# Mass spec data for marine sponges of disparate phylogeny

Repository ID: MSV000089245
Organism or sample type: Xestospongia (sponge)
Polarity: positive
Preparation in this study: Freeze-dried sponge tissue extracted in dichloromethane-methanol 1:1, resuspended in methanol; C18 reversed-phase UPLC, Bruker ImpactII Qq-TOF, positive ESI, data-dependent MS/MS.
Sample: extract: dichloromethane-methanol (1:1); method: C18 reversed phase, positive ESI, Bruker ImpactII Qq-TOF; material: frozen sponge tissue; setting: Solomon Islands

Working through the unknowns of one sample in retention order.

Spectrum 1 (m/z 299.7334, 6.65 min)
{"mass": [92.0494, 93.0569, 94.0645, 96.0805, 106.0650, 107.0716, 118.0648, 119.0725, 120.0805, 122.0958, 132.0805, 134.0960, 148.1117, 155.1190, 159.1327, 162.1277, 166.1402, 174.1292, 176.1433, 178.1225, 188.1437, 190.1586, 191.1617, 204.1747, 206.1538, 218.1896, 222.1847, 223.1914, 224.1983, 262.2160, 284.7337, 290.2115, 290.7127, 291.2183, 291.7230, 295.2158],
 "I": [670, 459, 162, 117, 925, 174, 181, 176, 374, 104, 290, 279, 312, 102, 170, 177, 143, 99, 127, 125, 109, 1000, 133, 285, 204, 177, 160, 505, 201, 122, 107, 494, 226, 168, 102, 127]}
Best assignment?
Small ions: 96.0805 C6H10N+, 92.0494 C6H6N+.

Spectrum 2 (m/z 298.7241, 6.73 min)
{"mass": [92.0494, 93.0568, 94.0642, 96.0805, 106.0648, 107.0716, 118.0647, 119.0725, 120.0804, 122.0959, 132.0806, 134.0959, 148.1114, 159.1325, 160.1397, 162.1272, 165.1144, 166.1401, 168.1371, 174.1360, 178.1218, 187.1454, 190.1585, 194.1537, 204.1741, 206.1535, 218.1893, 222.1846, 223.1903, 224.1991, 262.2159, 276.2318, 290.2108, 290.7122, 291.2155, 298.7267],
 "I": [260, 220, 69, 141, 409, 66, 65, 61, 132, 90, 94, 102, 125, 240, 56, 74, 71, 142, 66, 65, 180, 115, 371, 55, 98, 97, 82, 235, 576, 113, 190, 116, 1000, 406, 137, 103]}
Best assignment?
Small ions: 96.0805 C6H10N+, 92.0494 C6H6N+.

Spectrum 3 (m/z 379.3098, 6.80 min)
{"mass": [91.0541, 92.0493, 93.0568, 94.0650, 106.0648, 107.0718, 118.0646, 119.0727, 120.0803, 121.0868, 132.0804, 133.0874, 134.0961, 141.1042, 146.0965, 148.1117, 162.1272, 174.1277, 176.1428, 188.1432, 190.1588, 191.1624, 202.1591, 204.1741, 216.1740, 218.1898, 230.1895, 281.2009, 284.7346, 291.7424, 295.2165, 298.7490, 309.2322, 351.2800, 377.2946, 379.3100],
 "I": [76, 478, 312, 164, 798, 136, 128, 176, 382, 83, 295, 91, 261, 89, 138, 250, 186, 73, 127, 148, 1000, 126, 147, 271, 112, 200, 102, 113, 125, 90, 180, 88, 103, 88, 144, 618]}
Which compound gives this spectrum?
Best ion formula, uncertain: C26H39N2+. This ion alone may not settle the call. Confidence 0.80.
Assigned peaks: 91.0541: C7H7+; 92.0493: C6H6N+; 94.0650: C6H8N+; 106.0648: C7H8N+; 118.0646: C8H8N+; 132.0804: C9H10N+; 134.0961: C9H12N+; 146.0965: C10H12N+; 148.1117: C10H14N+; 162.1272: C11H16N+; 174.1277: C12H16N+; 176.1428: C12H18N+; 188.1432: C13H18N+; 202.1591: C14H20N+; 204.1741: C14H22N+; 216.1740: C15H22N+; 218.1898: C15H24N+; 230.1895: C16H24N+; 281.2009: C19H25N2+ loss of C7H14; 295.2165: C20H27N2+ loss of C6H12; 309.2322: C21H29N2+ loss of C5H10; 351.2800: C24H35N2+ loss of C2H4; 379.3100: C26H39N2+ precursor

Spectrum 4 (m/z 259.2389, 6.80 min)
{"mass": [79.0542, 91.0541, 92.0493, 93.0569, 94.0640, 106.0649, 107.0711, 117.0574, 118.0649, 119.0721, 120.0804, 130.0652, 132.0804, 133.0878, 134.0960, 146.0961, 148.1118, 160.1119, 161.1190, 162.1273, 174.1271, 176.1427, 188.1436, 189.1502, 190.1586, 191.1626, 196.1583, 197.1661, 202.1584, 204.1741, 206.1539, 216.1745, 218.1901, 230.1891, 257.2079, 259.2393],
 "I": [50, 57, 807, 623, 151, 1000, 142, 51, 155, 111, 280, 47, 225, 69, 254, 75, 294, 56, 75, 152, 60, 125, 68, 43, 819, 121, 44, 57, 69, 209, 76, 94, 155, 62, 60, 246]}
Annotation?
Unknown.

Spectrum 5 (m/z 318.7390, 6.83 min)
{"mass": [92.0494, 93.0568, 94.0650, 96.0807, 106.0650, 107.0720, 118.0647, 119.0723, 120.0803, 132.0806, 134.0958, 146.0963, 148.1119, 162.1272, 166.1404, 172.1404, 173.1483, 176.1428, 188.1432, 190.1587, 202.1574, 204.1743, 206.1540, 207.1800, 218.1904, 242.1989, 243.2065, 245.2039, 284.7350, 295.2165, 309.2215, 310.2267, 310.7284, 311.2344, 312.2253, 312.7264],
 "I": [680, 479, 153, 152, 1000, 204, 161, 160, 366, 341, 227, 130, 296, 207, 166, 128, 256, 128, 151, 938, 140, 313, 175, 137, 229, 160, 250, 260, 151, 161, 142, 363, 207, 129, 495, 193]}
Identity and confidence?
Small ions: 118.0647 C8H8N+, 106.0650 C7H8N+, 96.0807 C6H10N+, 94.0650 C6H8N+, 92.0494 C6H6N+.

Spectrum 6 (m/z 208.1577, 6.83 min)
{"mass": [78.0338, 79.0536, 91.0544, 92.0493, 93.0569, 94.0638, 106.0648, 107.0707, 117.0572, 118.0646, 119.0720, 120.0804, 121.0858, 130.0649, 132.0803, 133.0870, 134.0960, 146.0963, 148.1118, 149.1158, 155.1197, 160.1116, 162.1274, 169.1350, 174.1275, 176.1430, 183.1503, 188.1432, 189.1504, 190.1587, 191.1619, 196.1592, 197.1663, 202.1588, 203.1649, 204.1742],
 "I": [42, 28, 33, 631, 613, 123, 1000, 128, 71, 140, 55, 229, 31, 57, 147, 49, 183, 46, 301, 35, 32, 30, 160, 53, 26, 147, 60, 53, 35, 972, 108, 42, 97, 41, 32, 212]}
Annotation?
Small ions: 162.1274 C11H16N+, 148.1118 C10H14N+, 134.0960 C9H12N+.

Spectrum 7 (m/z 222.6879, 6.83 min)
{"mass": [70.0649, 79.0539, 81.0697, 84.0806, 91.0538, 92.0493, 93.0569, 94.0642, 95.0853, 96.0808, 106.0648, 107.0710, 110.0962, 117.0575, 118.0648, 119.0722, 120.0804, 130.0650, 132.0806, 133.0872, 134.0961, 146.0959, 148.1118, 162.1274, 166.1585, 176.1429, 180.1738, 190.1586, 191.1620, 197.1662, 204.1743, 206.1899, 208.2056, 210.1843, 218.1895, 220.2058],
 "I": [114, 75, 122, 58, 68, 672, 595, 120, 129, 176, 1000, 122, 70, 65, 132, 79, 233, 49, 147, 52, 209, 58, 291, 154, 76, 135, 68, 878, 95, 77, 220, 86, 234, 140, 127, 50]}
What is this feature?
No annotation.

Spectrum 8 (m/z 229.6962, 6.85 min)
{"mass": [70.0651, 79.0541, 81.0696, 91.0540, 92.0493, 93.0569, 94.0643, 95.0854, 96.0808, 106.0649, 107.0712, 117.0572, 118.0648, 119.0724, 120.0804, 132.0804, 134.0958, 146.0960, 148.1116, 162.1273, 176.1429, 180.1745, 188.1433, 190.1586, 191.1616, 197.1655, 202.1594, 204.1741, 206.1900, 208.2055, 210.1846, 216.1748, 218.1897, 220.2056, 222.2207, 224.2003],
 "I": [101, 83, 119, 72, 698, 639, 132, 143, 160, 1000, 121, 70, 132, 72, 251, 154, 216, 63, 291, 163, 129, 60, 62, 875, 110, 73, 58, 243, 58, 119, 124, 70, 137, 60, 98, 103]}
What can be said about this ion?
Unassigned.

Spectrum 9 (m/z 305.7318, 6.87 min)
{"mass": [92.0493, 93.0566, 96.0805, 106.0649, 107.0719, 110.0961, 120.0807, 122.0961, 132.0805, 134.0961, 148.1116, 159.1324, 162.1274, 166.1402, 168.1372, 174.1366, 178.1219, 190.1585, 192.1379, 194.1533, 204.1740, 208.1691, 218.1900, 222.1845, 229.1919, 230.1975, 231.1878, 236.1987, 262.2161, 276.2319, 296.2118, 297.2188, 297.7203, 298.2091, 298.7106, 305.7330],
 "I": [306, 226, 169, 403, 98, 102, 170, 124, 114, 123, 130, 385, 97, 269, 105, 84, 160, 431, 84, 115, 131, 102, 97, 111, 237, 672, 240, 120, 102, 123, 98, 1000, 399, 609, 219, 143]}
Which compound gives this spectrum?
Small ions: 96.0805 C6H10N+, 92.0493 C6H6N+.

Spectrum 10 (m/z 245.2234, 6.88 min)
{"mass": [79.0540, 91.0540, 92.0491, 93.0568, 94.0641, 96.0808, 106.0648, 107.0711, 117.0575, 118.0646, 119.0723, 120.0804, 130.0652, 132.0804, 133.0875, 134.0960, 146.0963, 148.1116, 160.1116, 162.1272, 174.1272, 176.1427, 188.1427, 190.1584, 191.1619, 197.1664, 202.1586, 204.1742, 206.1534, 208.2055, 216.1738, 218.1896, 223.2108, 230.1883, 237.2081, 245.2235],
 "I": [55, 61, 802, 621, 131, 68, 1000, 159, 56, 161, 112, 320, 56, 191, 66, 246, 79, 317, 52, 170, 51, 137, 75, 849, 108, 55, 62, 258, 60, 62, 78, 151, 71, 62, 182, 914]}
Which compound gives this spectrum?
No annotation.

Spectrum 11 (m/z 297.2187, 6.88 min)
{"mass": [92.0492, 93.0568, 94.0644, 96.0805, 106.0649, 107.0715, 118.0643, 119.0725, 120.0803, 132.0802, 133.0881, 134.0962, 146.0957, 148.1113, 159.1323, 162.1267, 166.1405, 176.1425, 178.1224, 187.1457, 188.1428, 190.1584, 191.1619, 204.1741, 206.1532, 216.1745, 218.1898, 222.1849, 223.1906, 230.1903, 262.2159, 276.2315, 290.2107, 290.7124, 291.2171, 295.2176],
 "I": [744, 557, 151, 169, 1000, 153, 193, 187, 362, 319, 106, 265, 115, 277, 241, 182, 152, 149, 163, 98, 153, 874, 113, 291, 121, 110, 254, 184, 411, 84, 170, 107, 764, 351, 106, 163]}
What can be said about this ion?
Small ions: 134.0962 C9H12N+, 106.0649 C7H8N+, 96.0805 C6H10N+, 92.0492 C6H6N+.

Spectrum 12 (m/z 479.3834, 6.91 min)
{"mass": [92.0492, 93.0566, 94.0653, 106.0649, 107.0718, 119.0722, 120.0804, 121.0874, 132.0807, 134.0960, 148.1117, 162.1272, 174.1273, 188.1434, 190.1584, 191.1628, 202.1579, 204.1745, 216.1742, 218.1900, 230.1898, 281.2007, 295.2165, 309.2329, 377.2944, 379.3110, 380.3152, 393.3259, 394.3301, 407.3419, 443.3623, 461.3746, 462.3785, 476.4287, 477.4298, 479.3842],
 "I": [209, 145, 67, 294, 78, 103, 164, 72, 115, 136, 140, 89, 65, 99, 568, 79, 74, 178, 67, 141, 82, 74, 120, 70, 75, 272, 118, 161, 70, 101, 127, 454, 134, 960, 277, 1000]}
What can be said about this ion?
Ion C28H51N2O4+, likely [M+H]+ of C28H50N2O4; structure open. Confidence 0.94.
Assigned peaks: 92.0492: C6H6N+; 94.0653: C6H8N+; 106.0649: C7H8N+; 132.0807: C9H10N+; 134.0960: C9H12N+; 148.1117: C10H14N+; 162.1272: C11H16N+; 174.1273: C12H16N+; 188.1434: C13H18N+; 202.1579: C14H20N+; 204.1745: C14H22N+; 216.1742: C15H22N+; 218.1900: C15H24N+; 230.1898: C16H24N+; 377.2944: C26H37N2+; 379.3110: C26H39N2+; 393.3259: C27H41N2+ loss of CH10O4; 407.3419: C28H43N2+ loss of H8O4; 443.3623: C28H47N2O2+ loss of 2 H2O; 461.3746: C28H49N2O3+ loss of H2O; 479.3842: C28H51N2O4+ precursor

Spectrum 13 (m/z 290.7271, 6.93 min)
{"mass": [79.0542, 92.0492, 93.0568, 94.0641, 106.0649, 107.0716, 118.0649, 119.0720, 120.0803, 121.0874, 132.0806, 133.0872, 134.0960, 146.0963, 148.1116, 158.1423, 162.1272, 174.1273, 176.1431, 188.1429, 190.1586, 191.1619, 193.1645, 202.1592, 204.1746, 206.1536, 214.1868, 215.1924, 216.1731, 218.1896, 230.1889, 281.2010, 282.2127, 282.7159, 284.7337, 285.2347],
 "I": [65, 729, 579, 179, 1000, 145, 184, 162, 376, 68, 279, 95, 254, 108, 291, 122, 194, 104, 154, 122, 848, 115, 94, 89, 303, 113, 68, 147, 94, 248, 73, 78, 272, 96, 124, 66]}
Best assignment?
Small ions: 79.0542 C6H7+.

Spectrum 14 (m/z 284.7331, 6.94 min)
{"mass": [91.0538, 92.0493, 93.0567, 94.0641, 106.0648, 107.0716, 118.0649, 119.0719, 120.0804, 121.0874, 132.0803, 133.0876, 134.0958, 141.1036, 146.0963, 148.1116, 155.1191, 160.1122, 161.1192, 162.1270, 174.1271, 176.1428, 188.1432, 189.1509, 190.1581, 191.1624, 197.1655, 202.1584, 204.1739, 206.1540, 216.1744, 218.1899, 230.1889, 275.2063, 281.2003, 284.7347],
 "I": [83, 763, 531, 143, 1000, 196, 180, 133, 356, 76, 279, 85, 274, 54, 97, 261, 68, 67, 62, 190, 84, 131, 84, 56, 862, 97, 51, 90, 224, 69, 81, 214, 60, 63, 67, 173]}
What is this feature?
Unassigned.

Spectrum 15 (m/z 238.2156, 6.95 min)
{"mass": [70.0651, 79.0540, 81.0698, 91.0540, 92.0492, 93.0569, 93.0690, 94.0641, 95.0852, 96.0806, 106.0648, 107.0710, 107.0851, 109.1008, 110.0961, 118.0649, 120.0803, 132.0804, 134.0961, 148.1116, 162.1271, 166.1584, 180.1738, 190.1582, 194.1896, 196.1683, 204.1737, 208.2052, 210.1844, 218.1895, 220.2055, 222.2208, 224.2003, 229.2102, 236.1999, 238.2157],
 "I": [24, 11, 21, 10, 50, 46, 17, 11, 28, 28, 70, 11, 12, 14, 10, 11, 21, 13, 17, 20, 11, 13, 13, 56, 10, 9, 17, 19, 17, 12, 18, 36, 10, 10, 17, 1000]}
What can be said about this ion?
The ion is C15H28NO+. This scan alone may not settle the call. Confidence 0.93.
Assigned peaks: 70.0651: C4H8N+; 79.0540: C6H7+; 81.0698: C6H9+; 91.0540: C7H7+; 92.0492: C6H6N+; 93.0690: C7H9+; 94.0641: C6H8N+; 95.0852: C7H11+; 96.0806: C6H10N+; 106.0648: C7H8N+; 107.0851: C8H11+; 109.1008: C8H13+; 110.0961: C7H12N+; 166.1584: C11H20N+ loss of C4H8O; 180.1738: C12H22N+ loss of C3H6O; 194.1896: C13H24N+ loss of C2H4O; 196.1683: C12H22NO+ loss of C3H6; 204.1737: C14H22N+ loss of CH6O; 208.2052: C14H26N+ loss of CH2O; 210.1844: C13H24NO+ loss of C2H4; 220.2055: C15H26N+ loss of H2O; 224.2003: C14H26NO+ loss of CH2; 238.2157: C15H28NO+ precursor

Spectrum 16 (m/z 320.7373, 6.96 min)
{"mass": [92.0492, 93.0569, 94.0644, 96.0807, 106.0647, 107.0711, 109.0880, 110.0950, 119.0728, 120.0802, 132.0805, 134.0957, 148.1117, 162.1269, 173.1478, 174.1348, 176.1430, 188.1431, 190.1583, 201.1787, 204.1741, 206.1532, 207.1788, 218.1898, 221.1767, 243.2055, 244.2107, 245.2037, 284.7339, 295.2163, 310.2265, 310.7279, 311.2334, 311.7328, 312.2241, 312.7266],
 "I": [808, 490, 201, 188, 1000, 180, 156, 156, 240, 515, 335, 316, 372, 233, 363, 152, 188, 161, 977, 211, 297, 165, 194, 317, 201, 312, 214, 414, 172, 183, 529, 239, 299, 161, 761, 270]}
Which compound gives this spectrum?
Small ions: 106.0647 C7H8N+, 96.0807 C6H10N+, 92.0492 C6H6N+.
